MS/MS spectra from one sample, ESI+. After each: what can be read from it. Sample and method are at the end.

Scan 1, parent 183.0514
    69.034 / 8 "C4H5O+ (C2H2N4O2 lost)"
    72.937 / 7
    85.028 / 5 "C4H5O2+ (C2H2N4O lost)"
    104.963 / 6
    105.934 / 14
    106.936 / 8
    112.051 / 45 "C4H6N3O+ (C2HNO2 lost)"
    132.958 / 8
    136.076 / 11
    137.079 / 20
    138.030 / 9 "C5H4N3O2+ (CH3NO lost)"
    140.046 / 104 "C5H6N3O2+ (HNCO lost)"
    148.040 / 27
    149.960 / 5
    150.965 / 16
    155.057 / 11 "C5H7N4O2+ (CO lost)"
    158.055 / 9
    162.113 / 10
    165.040 / 22 "C6H5N4O2+ (H2O lost)"
    166.024 / 76 "C6H4N3O3+ (NH3 lost)"
    166.051 / 81
    168.027 / 30 "C5H4N4O3+•"
    183.051 / 1000 "C6H7N4O3+ (precursor)"
Annotation: [M+H]+ of C6H6N4O3; a weak lead is 7-Methyluric acid, Cn1c(=O)[nH]c2[nH]c(=O)[nH]c(=O)c21 or something close to it. Class: Imidazopyrimidines. (p = 0.52). Elutes at 2.8 min. CE 32.
Candidates for C6H6N4O3 [M+H]+, with the chance of each: 7-Methyluric acid, Cn1c(=O)[nH]c2[nH]c(=O)[nH]c(=O)c21, p=42% | 3-methyl-4,9-dihydropurine-2,6,8-trione, CN1C(=O)NC(=O)C2=NC(=O)NC21, p=13% | 5-methyl-3,7-dihydropurine-2,6,8-trione, CC12NC(=O)N=C1NC(=O)NC2=O, p=7% | 9-Methyluric acid, Cn1c(=O)[nH]c2c(=O)[nH]c(=O)[nH]c21, p=3% | something else, p=35%

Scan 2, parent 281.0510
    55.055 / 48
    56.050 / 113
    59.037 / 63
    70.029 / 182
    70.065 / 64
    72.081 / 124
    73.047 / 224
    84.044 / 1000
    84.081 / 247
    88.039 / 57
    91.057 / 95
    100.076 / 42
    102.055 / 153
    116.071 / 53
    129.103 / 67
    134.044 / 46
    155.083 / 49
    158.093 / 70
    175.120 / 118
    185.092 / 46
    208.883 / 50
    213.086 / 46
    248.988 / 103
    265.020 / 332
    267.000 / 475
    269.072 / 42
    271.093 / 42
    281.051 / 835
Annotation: Reads as siloxane background ion. This scan alone may not settle the call. (p = 0.93) The spectrum may be mixed. Elutes at 2.7 min. CE 32.

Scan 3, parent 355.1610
    55.054 / 73 "C4H7+"
    72.081 / 1000 "C4H10N+"
    84.045 / 190 "C4H6NO+"
    84.081 / 115 "C5H10N+"
    88.039 / 28
    99.055 / 48 "C4H7N2O+"
    110.071 / 56 "C5H8N3+"
    127.050 / 48 "C5H7N2O2+"
    129.102 / 800 "C6H13N2O+"
    129.125 / 34
    139.050 / 49 "C6H7N2O2+"
    181.061 / 132 "C8H9N2O3+ (C7H14N2O3 lost)"
    182.092 / 60 "C8H12N3O2+ (C7H11NO4 lost)"
    199.071 / 36
    209.054 / 52
    210.089 / 56
    222.128 / 28
    226.119 / 235 "C10H16N3O3+ (C5H7NO3 lost)"
    227.068 / 146
    256.090 / 32
    266.075 / 37
    319.142 / 93
    337.151 / 279 "C15H21N4O5+ (H2O lost)"
    355.162 / 243 "C15H23N4O6+ (precursor)"
Annotation: C15H23N4O6+; most likely C15H22N4O6 as [M+H]+. No structure assigned. (p = 0.74). Elutes at 2.8 min. CE 32.

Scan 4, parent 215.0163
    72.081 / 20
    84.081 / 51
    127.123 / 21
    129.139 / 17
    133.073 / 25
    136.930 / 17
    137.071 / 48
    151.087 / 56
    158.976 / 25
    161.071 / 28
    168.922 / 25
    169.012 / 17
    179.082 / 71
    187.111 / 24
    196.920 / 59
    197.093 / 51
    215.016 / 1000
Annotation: Precursor loses CH2O2 to 169.012. Elutes at 2.7 min. CE 32.

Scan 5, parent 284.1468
    84.045 / 225 "C4H6NO+"
    84.081 / 41 "C5H10N+"
    107.010 / 42 "C4H4NaO2+ (C8H19NO3 lost)"
    110.071 / 159
    156.078 / 44
    166.051 / 39
    181.061 / 58
    225.074 / 1000 "C9H14NaO5+ (C3H9N lost)"
    225.111 / 29
    267.060 / 55
    268.979 / 73
    269.980 / 147
    284.144 / 123 "C12H23NNaO5+ (precursor)"
Annotation: C12H23NNaO5+; most likely C12H23NO5 as [M+Na]+. No structure assigned. (p = 0.73). Elutes at 2.9 min. CE 32.

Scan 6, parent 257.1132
    82.065 / 32 "C5H8N+ (C6H9NO5 lost)"
    84.044 / 31 "C4H6NO+ (C7H11NO4 lost)"
    84.082 / 15
    97.028 / 14 "C5H5O2+ (C6H12N2O3 lost)"
    100.075 / 27 "C5H10NO+ (C6H7NO4 lost)"
    101.079 / 23
    108.045 / 148 "C6H6NO+ (C5H11NO4 lost)"
    125.071 / 176 "C6H9N2O+ (C5H8O4 lost)"
    126.079 / 18
    128.071 / 29 "C6H10NO2+ (C5H7NO3 lost)"
    129.074 / 21
    129.103 / 46 "C6H13N2O+ (C5H4O4 lost)"
    145.098 / 76 "C6H13N2O2+ (C5H4O3 lost)"
    146.101 / 65
    149.022 / 56
    162.898 / 25
    194.101 / 19
    200.917 / 14
    202.205 / 12
    211.129 / 17
    222.091 / 12
    239.116 / 122
    240.086 / 285 "C11H14NO5+ (NH3 lost)"
    240.134 / 27
    242.925 / 14
    257.113 / 1000 "C11H17N2O5+ (precursor)"
Annotation: [M+H]+ of C11H16N2O5; best candidate, uncertain: 1-(beta-Ribofuranosyl)-1,4-dihydronicotinamide, NC(=O)C1=CN(C2OC(CO)C(O)C2O)C=CC1. (p = 0.53). Elutes at 2.8 min. CE 32.
Candidates for C11H16N2O5 [M+H]+, with the chance of each: 1-(beta-Ribofuranosyl)-1,4-dihydronicotinamide, NC(=O)C1=CN(C2OC(CO)C(O)C2O)C=CC1, p=53% | NC(=O)C1=CN(C2(O)COC(CO)C2O)C=CC1, p=3% | something else, p=44%

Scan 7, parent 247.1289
    69.070 / 40
    86.097 / 1000 "C5H12N+ (C5H7NO5 lost)"
    134.044 / 10
    158.997 / 11
    183.119 / 10
    201.131 / 42
    229.126 / 40
    247.131 / 97 "C10H19N2O5+ (precursor)"
Annotation: Ion formula probably C10H19N2O5+. Class: Carboxylic acids and derivatives. (p = 0.68). Elutes at 2.8 min. CE 32.
Candidates for C10H18N2O5 [M+H]+, with the chance of each: Ile-Asp, CCC(C)C(N)C(=O)NC(CC(=O)O)C(=O)O, p=42% | Leu-Asp, CC(C)CC(N)C(=O)NC(CC(=O)O)C(=O)O, p=5% | something else, p=53%

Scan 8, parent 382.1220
    56.012 / 18
    70.065 / 32 "C4H8N+"
    84.044 / 84 "C4H6NO+"
    84.080 / 26 "C5H10N+"
    101.070 / 43 "C4H9N2O+"
    110.071 / 245 "C5H8N3+"
    129.100 / 20
    135.085 / 18
    152.032 / 50 "C5H7NNaO3+"
    170.043 / 98 "C5H9NNaO4+"
    225.099 / 22 "C12H14N2NaO+ (C2H7NO7 lost)"
    235.068 / 69
    241.080 / 30 "C8H14N2NaO5+ (C6H7NO3 lost)"
    243.111 / 35 "C12H16N2NaO2+ (C2H5NO6 lost)"
    253.079 / 142 "C9H14N2NaO5+ (C5H7NO3 lost)"
    336.118 / 30 "C13H19N3NaO6+ (CH2O2 lost)"
    382.122 / 1000 "C14H21N3NaO8+ (precursor)"
Annotation: C14H21N3NaO8+; most likely C14H21N3O8 as [M+Na]+. No structure assigned. This scan alone may not settle the call. (p = 0.92). Elutes at 3.0 min. CE 32.
Candidates for C14H21N3O8 [M+Na]+, with the chance of each: CC(O)C(NC(=O)C1CCC(=O)N1)C(=O)NC(CCC(=O)O)C(=O)O (in silico), p=14% | CC=C(NC(=O)C(NC=O)C(C)O)C(=O)NC(CCC(=O)O)C(=O)O (in silico), p=3% | something else, p=83%

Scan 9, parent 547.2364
    60.045 / 229 "C2H6NO+"
    72.081 / 648 "C4H10N+"
    84.045 / 295 "C4H6NO+"
    84.081 / 171 "C5H10N+"
    86.096 / 162 "C5H12N+"
    101.071 / 81 "C4H9N2O+"
    102.055 / 73 "C4H8NO2+"
    105.066 / 234 "C3H9N2O2+"
    110.072 / 242 "C5H8N3+"
    129.102 / 355 "C6H13N2O+"
    130.050 / 333 "C5H8NO3+"
    138.091 / 59 "C8H12NO+"
    147.077 / 1000 "C5H11N2O3+"
    181.061 / 140 "C8H9N2O3+"
    195.088 / 83 "C8H11N4O2+"
    199.071 / 77 "C8H11N2O4+"
    216.096 / 88
    226.118 / 97 "C10H16N3O3+"
    227.065 / 79
    246.145 / 152 "C10H20N3O4+"
    284.090 / 129
    337.151 / 208 "C15H21N4O5+"
    355.162 / 632 "C15H23N4O6+ (C6H12N2O5 lost)"
    373.172 / 219
    383.154 / 165 "C15H27O11+ (C6H8N6 lost)"
    401.166 / 214 "C16H25N4O8+ (C5H10N2O3 lost)"
    529.228 / 107
    547.236 / 370 "C21H35N6O11+ (precursor)"
Annotation: C21H35N6O11+; most likely C21H34N6O11 as [M+H]+. No structure assigned. This scan alone may not settle the call. (p = 0.88). Elutes at 2.9 min. CE 32.
Candidates for C21H34N6O11 [M+H]+, with the chance of each: CC(C)C(NC(=O)CNC(=O)C(CC(=O)O)NC(=O)C(N)CCC(=O)O)C(=O)NC(CCC(N)=O)C(=O)O (in silico), p=11% | something else, p=89%

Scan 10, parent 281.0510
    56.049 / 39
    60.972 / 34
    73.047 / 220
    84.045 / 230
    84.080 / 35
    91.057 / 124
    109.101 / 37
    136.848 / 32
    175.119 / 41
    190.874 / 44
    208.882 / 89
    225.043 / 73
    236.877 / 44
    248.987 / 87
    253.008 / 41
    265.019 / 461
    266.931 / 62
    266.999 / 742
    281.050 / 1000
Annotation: Reads as siloxane background ion. (p = 0.95). Elutes at 2.9 min. CE 32.

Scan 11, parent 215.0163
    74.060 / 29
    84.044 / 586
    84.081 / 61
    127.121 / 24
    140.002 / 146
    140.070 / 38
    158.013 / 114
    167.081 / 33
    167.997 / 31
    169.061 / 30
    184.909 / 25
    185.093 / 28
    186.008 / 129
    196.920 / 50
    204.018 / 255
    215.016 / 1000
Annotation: No confident match or formula. Elutes at 2.9 min. CE 32.

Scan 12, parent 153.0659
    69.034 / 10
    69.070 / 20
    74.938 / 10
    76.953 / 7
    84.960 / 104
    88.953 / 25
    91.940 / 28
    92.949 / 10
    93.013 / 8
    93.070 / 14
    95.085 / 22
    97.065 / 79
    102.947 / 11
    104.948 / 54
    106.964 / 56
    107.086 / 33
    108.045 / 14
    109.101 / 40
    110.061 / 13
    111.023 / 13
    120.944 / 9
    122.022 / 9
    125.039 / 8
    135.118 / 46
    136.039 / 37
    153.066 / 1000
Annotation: Ion formula C7H9N2O2+; adduct and structure open. Elutes at 2.7 min. CE 32.

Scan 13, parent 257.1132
    82.065 / 23 "C5H8N+ (C6H9NO5 lost)"
    84.960 / 7
    85.027 / 5
    97.029 / 11 "C5H5O2+ (C6H12N2O3 lost)"
    108.045 / 132 "C6H6NO+ (C5H11NO4 lost)"
    109.052 / 5
    115.040 / 5
    125.071 / 146 "C6H9N2O+ (C5H8O4 lost)"
    126.079 / 12
    129.102 / 7
    140.069 / 6
    149.024 / 36 "C8H5O3+ (C3H12N2O2 lost)"
    162.897 / 8
    192.066 / 10
    200.918 / 12
    222.077 / 6
    228.914 / 7
    240.087 / 268 "C11H14NO5+ (NH3 lost)"
    242.928 / 7
    257.112 / 1000 "C11H17N2O5+ (precursor)"
Annotation: [M+H]+ of C11H16N2O5; best candidate, uncertain: 1-(beta-Ribofuranosyl)-1,4-dihydronicotinamide, NC(=O)C1=CN(C2OC(CO)C(O)C2O)C=CC1. (p = 0.58). Elutes at 2.9 min. CE 32.
Candidates for C11H16N2O5 [M+H]+, with the chance of each: 1-(beta-Ribofuranosyl)-1,4-dihydronicotinamide, NC(=O)C1=CN(C2OC(CO)C(O)C2O)C=CC1, p=58% | NC(=O)C1=CN(C2(O)COC(CO)C2O)C=CC1, p=3% | something else, p=39%

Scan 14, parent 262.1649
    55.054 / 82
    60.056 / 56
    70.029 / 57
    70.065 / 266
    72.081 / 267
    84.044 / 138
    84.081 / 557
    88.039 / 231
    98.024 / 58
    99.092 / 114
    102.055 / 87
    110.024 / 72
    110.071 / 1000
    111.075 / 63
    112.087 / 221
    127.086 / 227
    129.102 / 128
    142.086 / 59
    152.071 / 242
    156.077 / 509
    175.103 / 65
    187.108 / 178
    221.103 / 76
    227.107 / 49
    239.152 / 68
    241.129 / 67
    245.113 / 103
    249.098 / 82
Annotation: Ion formula C12H24NO5+; adduct and structure open. This scan alone may not settle the call. The spectrum may be mixed. Elutes at 2.7 min. CE 32.

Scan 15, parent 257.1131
    82.065 / 26 "C5H8N+ (C6H9NO5 lost)"
    97.028 / 11
    108.044 / 157 "C6H6NO+ (C5H11NO4 lost)"
    109.052 / 8
    115.038 / 7
    125.071 / 152 "C6H9N2O+ (C5H8O4 lost)"
    126.079 / 18
    149.023 / 44 "C8H5O3+ (C3H12N2O2 lost)"
    192.066 / 9
    222.076 / 6
    240.087 / 311 "C11H14NO5+ (NH3 lost)"
    257.113 / 1000 "C11H17N2O5+ (precursor)"
Annotation: [M+H]+ of C11H16N2O5; best candidate, uncertain: 1-(beta-Ribofuranosyl)-1,4-dihydronicotinamide, NC(=O)C1=CN(C2OC(CO)C(O)C2O)C=CC1. (p = 0.59). Elutes at 2.9 min. CE 32.
Candidates for C11H16N2O5 [M+H]+, with the chance of each: 1-(beta-Ribofuranosyl)-1,4-dihydronicotinamide, NC(=O)C1=CN(C2OC(CO)C(O)C2O)C=CC1, p=59% | NC(=O)C1=CN(C2(O)COC(CO)C2O)C=CC1, p=3% | something else, p=38%

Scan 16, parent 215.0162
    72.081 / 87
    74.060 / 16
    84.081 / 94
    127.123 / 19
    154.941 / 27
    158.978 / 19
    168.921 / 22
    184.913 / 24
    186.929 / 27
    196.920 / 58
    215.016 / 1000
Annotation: Not annotated. Elutes at 2.9 min. CE 32.

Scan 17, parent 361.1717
    70.029 / 92 "C3H4NO+"
    70.065 / 51 "C4H8N+"
    72.081 / 116 "C4H10N+"
    83.060 / 62 "C4H7N2+"
    84.044 / 82 "C4H6NO+"
    84.081 / 140 "C5H10N+"
    86.097 / 144 "C5H12N+"
    87.055 / 65 "C3H7N2O+"
    88.039 / 208 "C3H6NO2+"
    110.072 / 1000 "C5H8N3+"
    111.075 / 154
    130.086 / 38
    133.061 / 467 "C4H9N2O3+"
    141.103 / 46 "C7H13N2O+"
    152.081 / 37
    159.076 / 47 "C6H11N2O3+"
    164.118 / 71 "C9H14N3+ (C5H11NO7 lost)"
    183.113 / 57 "C9H15N2O2+ (C5H10N2O5 lost)"
    201.123 / 591 "C9H17N2O3+ (C5H8N2O4 lost)"
    209.141 / 154 "C12H19NO2+•"
    210.143 / 68
    229.118 / 151 "C10H17N2O4+ (C4H8N2O3 lost)"
    237.134 / 88
    253.093 / 44
    334.150 / 80
    335.154 / 38
    352.159 / 74
    353.165 / 52
Annotation: [M+H]+ of C14H24N4O7; a weak lead is Asn-Leu-Asp, CC(C)CC(NC(=O)C(N)CC(N)=O)C(=O)NC(CC(=O)O)C(=O)O or something close to it. Class: Polypeptides. (p = 0.50). Elutes at 2.8 min. CE 32.

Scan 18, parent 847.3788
    72.081 / 357 "C4H10N+"
    84.044 / 161 "C4H6NO+"
    84.081 / 331 "C5H10N+"
    101.070 / 140 "C4H9N2O+"
    102.055 / 92 "C4H8NO2+"
    127.050 / 87 "C5H7N2O2+"
    129.102 / 1000 "C6H13N2O+"
    145.061 / 118 "C5H9N2O3+"
    157.098 / 68
    159.076 / 98 "C6H11N2O3+"
    173.055 / 106 "C6H9N2O4+"
    187.072 / 94 "C7H11N2O4+"
    213.123 / 115 "C10H17N2O3+"
    222.126 / 77
    226.119 / 107 "C10H16N3O3+"
    239.150 / 339
    240.135 / 405 "C13H20O4+•"
    244.129 / 93 "C10H18N3O4+"
    257.160 / 100 "C11H21N4O3+"
    262.140 / 202 "C10H20N3O5+"
    272.126 / 94 "C12H14N7O+"
    355.160 / 115
    372.187 / 145
    373.171 / 190
    390.196 / 108
    546.290 / 155
    661.322 / 139 "C31H45N6O10+ (C2H10N4O6 lost)"
    847.383 / 825 "C33H55N10O16+ (precursor)"
Annotation: C33H55N10O16+; most likely C33H54N10O16 as [M+H]+. No structure assigned. Class: Carboxylic acids and derivatives. (p = 0.85). Elutes at 2.7 min. CE 32.

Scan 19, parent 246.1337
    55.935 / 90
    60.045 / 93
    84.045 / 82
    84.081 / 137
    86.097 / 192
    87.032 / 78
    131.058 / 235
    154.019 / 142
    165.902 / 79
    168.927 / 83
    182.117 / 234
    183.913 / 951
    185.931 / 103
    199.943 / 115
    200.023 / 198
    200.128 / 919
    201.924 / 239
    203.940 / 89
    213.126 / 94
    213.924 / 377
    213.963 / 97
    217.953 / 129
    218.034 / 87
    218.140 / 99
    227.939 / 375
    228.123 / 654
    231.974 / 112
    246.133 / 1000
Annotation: Ion formula probably C11H20NO5+. The spectrum may be mixed. Elutes at 2.9 min. CE 32.

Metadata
Species: Homo sapiens
Acquired on: Thermo Q Exactive HF-X Orbitrap
Material: seminal plasma
Birth outcome: Live birth
Clinical group: normal semen quality
This injection: seminal quality: NSQ; chromatography: Reversed phase; Acquity UPLC HSS T3 C18 (100 x 2.1mm, 1.8um)
Title: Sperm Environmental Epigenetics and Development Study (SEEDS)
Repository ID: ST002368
